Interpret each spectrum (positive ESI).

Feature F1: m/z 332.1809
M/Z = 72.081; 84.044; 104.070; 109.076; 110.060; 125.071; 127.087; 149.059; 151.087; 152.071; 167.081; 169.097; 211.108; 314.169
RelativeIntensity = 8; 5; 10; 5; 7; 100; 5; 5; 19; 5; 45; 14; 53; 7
Ion C14H26N3O6+, likely [M+H]+ of C14H25N3O6; structure open. Estimated probability 0.75. Retention time: 0.4 min.
Assigned peaks: 72.081 = C4H10N+; 84.044 = C4H6NO+; 104.070 = C4H10NO2+; 109.076 = C6H9N2+; 110.060 = C6H8NO+; 125.071 = C6H9N2O+; 127.087 = C6H11N2O+; 149.059 = C9H9O2+; 151.087 = C8H11N2O+; 152.071 = C8H10NO2+; 167.081 = C8H11N2O2+; 169.097 = C8H13N2O2+; 211.108 = C10H15N2O3+

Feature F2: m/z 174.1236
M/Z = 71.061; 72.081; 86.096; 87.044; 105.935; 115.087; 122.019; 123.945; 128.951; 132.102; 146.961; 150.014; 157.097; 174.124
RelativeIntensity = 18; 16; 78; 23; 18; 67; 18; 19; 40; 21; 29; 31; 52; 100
Ion C7H16N3O2+, likely [M+H]+ of C7H15N3O2; structure open. Estimated probability 0.82. Retention time: 0.4 min.
Assigned peaks: 71.061 = C3H7N2+; 72.081 = C4H10N+; 86.096 = C5H12N+ (C2H4N2O2 lost); 87.044 = C4H7O2+ (C3H9N3 lost); 115.087 = C5H11N2O+ (C2H5NO lost); 132.102 = C6H14NO2+ (CH2N2 lost); 157.097 = C7H13N2O2+ (NH3 lost); 174.124 = C7H16N3O2+ (precursor)

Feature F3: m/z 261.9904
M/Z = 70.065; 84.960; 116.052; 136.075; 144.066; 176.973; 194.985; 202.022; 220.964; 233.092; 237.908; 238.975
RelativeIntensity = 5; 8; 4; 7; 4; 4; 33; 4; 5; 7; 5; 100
Reads as inorganic or metal-containing ion. Estimated probability 0.65. Retention time: 0.7 min.

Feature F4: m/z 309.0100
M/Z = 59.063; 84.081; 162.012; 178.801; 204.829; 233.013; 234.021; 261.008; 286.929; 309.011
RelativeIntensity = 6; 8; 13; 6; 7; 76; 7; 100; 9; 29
Best ion formula, uncertain: C11H9N4O3S2+. Another ion of the same compound would help confirm this. Estimated probability 0.62. Retention time: 1.8 min.
Assigned peaks: 162.012 = C7H4N3S+; 233.013 = C9H5N4O2S+ (C2H4OS lost); 309.011 = C11H9N4O3S2+ (precursor)

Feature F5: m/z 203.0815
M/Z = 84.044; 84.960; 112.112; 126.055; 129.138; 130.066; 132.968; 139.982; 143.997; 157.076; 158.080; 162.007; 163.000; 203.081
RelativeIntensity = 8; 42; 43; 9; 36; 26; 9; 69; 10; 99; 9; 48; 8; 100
Best ion formula, uncertain: C11H11N2O2+. Much of the strong signal is not assigned to this ion. Retention time: 2.0 min.

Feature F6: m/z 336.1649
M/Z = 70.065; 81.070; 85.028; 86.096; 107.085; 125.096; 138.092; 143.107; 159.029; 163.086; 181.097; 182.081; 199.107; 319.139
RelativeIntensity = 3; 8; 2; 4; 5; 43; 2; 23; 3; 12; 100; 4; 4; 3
Ion formula C14H26NO8+; adduct and structure open. This scan alone may not settle the call. Much of the strong signal is not assigned to this ion. Retention time: 2.5 min.

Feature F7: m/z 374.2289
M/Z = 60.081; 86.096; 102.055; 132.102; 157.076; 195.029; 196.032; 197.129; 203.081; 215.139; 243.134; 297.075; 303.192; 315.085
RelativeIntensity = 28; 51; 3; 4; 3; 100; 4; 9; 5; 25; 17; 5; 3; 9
Ion C17H32N3O6+, likely [M+H]+ of C17H31N3O6; structure open. This scan alone may not settle the call. Estimated probability 0.91. Retention time: 2.8 min.
Assigned peaks: 60.081 = C3H10N+; 86.096 = C5H12N+; 195.029 = C9H7O5+; 197.129 = C10H17N2O2+; 203.081 = C11H11N2O2+; 215.139 = C10H19N2O3+; 243.134 = C11H19N2O4+

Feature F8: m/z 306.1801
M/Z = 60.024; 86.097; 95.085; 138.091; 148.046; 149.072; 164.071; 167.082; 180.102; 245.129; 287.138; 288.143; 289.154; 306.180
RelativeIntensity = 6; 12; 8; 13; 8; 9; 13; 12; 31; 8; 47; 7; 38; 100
Losses from the precursor: NH3 to 289.154. Ranked ion formulas (unconfirmed): C16H24N3O3+, score 0.74. Top candidate: [M+H]+ of C16H23N3O3. Under C16H24N3O3+: assigned ions: 289.154 C16H21N2O3+, 245.129 C14H17N2O2+, 180.102 C10H14NO2+, 167.082 C8H11N2O2+, 164.071 C9H10NO2+, 149.072 C8H9N2O+, 138.091 C8H12NO+, 95.085 C7H11+, 86.097 C5H12N+. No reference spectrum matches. Retention time: 2.9 min.

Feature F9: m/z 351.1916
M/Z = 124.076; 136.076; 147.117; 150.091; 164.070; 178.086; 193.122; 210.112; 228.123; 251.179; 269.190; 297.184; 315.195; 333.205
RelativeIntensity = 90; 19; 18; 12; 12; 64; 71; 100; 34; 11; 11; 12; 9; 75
Low-mass fragments fit 150.091 C9H12NO+, 147.117 C11H15+, 136.076 C8H10NO+, 124.076 C7H10NO+. Commonly read as 136.076 (tyrosine immonium), though other structures fit. No confident formula. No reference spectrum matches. Retention time: 3.3 min.

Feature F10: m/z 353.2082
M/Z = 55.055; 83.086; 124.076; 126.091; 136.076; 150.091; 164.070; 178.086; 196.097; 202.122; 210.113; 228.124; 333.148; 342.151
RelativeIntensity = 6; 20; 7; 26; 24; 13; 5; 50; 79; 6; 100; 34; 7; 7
Low-mass fragments fit 150.091 C9H12NO+, 136.076 C8H10NO+, 124.076 C7H10NO+, 83.086 C6H11+, 55.055 C4H7+. Commonly read as 136.076 (tyrosine immonium), though other structures fit. No confident formula. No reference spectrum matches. Retention time: 3.5 min.

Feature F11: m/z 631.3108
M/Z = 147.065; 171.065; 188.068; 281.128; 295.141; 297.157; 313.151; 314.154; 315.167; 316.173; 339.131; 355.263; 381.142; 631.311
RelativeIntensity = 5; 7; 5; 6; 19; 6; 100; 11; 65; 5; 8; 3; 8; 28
Best ion formula, uncertain: C33H44N4NaO7+. Estimated probability 0.63. Retention time: 4.5 min.
Assigned peaks: 147.065 = C6H11O4+; 188.068 = C9H11NNaO2+; 281.128 = C17H17N2O2+; 631.311 = C33H44N4NaO7+ (precursor)

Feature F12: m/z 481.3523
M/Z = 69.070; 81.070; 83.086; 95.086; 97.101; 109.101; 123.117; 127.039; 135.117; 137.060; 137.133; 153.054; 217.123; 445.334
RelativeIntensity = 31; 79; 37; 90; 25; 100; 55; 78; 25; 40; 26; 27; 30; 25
Ion C28H49O6+, likely [M+H]+ of C28H48O6; structure open. Estimated probability 0.81. Retention time: 6.3 min.
Assigned peaks: 69.070 = C5H9+; 81.070 = C6H9+; 83.086 = C6H11+; 95.086 = C7H11+; 97.101 = C7H13+; 109.101 = C8H13+; 123.117 = C9H15+; 127.039 = C6H7O3+; 135.117 = C10H15+; 137.060 = C8H9O2+; 137.133 = C10H17+; 153.054 = C8H9O3+; 217.123 = C14H17O2+
Ranked candidates for C28H48O6 [M+H]+: CCCCCCCCCCCCCCCC(O)CC1CC(O)CC2(CC3OC(=O)C=CC3O2)O1 0.11; something else 0.89

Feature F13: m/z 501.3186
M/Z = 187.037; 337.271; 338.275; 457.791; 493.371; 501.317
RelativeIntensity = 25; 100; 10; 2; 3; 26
Best ion formula, uncertain: C28H46NaO6+. Estimated probability 0.72. Retention time: 6.4 min.
Assigned peaks: 187.037 = C9H8NaO3+; 337.271 = C19H38NaO3+; 501.317 = C28H46NaO6+ (precursor)

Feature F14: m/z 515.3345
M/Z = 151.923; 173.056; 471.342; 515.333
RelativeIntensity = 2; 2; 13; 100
Best ion formula, uncertain: C29H48NaO6+. Another ion of the same compound would help confirm this. Estimated probability 0.60. Retention time: 6.6 min.
Assigned peaks: 471.342 = C28H48NaO4+ (CO2 lost); 515.333 = C29H48NaO6+ (precursor)

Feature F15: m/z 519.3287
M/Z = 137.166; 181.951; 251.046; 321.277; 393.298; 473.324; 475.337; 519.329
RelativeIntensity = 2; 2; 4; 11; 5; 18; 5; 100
Best ion formula, uncertain: C28H48NaO7+. Estimated probability 0.63. Retention time: 6.6 min.
Assigned peaks: 321.277 = C19H38NaO2+; 393.298 = C22H42NaO4+; 473.324 = C27H46NaO5+ (CH2O2 lost); 475.337 = C27H48NaO5+ (CO2 lost); 519.329 = C28H48NaO7+ (precursor)

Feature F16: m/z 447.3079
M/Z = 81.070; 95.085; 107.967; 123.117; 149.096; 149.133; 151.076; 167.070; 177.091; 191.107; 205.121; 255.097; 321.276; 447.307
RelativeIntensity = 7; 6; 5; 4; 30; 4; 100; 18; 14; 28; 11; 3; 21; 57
Low-mass fragments fit 149.096 C10H13O+, 95.085 C7H11+, 81.070 C6H9+. Ranked ion formulas (unconfirmed): C25H44NaO5+, score 0.16. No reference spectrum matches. Retention time: 6.6 min.

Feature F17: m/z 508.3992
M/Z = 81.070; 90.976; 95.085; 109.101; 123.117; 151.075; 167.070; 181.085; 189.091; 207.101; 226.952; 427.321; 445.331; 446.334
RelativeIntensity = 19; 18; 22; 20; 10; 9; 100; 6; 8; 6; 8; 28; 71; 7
Ranked ion formulas (unconfirmed): C30H54NO5+, score 0.79. Under C30H54NO5+: fragments: 445.331 C28H45O4+, 427.321 C28H43O3+, 207.101 C12H15O3+, 189.091 C12H13O2+, 181.085 C10H13O3+, 167.070 C9H11O3+, 151.075 C9H11O2+, 123.117 C9H15+, 109.101 C8H13+, 95.085 C7H11+, 81.070 C6H9+. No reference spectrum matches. Retention time: 7.2 min.

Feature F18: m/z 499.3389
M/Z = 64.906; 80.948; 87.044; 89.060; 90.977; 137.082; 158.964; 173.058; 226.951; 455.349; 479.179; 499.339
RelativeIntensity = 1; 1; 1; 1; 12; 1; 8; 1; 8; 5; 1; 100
Best ion formula, uncertain: C29H48NaO5+. Another ion of the same compound would help confirm this. Retention time: 7.5 min.

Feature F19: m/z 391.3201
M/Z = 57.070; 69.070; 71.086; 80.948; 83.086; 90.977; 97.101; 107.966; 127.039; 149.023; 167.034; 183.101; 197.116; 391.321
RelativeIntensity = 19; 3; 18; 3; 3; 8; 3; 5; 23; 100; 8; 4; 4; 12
Ion C25H43O3+, likely [M+H]+ of C25H42O3; structure open. Retention time: 7.6 min.

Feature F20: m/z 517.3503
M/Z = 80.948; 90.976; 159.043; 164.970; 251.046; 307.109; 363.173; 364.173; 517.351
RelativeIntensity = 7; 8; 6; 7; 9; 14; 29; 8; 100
Best ion formula, uncertain: C26H54KO7+. Another ion of the same compound would help confirm this. Retention time: 7.7 min.

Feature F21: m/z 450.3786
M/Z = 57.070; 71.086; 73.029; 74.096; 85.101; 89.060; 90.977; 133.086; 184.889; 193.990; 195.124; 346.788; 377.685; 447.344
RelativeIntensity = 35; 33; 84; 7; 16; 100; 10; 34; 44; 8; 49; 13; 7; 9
Low-mass fragments fit 133.086 C6H13O3+, 89.060 C4H9O2+, 85.101 C6H13+, 74.096 C4H12N+, 73.029 C3H5O2+, 71.086 C5H11+, 57.070 C4H9+. Commonly read as 133.086 (polyethylene glycol unit), 89.060 (polyethylene glycol unit), though other structures fit. No confident formula. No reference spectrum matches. Retention time: 8.6 min.

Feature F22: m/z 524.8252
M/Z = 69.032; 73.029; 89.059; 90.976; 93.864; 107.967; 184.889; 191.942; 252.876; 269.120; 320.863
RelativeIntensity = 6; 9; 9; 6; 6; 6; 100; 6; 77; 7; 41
Low-mass fragments fit 89.059 C4H9O2+, 73.029 C3H5O2+. No confident formula. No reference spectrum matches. Retention time: 9.1 min.

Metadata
Organism or sample type: Mus musculus
Mass spectrometer: Q Exactive
Preparation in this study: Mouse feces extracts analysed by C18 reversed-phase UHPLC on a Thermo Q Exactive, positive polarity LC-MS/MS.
Material: feces
Medium: low-fat diet
Genotype: wild type
Study: SEED - Fpr1
Accession: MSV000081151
